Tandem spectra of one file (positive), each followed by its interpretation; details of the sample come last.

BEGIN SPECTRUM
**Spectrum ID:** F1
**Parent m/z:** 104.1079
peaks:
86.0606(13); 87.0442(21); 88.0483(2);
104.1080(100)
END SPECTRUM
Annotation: Tentative composition C5H14NO+. Retention 19 s.

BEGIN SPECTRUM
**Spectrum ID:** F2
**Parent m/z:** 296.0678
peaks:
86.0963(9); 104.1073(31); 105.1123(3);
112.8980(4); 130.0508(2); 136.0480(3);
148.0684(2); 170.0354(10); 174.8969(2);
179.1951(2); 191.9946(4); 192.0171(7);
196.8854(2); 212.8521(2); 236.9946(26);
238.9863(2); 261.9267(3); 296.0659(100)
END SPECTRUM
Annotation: [M+K]+ of C8H20NO6P, probably Glycero-3-phosphocholine, C[N+](C)(C)CCOP(=O)([O-])OCC(O)CO. Likely class: Glycerophospholipids. A better scan would help confirm this. Confidence 0.89. Retention 17 s.
Assigned peaks: 86.0963 = C5H12N+ | 104.1073 = C5H14NO+ choline | 130.0508 = C5H8NO3+ (C3H12KO3P lost) | 236.9946 = C5H11KO6P+ (C3H9N lost) | 296.0659 = C8H20KNO6P+ (precursor)
Structure candidates for C8H20NO6P [M+K]+, most likely first: 89% Glycero-3-phosphocholine, C[N+](C)(C)CCOP(=O)([O-])OCC(O)CO | 11% none of these

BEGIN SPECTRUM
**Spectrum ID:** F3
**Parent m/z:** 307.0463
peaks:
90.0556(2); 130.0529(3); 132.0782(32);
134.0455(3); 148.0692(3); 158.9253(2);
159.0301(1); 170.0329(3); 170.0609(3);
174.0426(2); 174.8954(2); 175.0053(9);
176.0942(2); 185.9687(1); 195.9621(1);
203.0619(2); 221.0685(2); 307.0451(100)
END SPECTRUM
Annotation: Neutral losses: C5H8O4 to 175.0053. Low-mass fragments fit 90.0556 C3H8NO2+. Retention 18 s.

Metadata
Species: Mus musculus
Acquired on: Bruker impact HD (Q-TOF)
Material: maternal brain
Time: embryonic day 17.5
Dataset: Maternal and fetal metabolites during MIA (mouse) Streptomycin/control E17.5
Tags: microbiome, fetomaternal, pregnancy, antibiotics
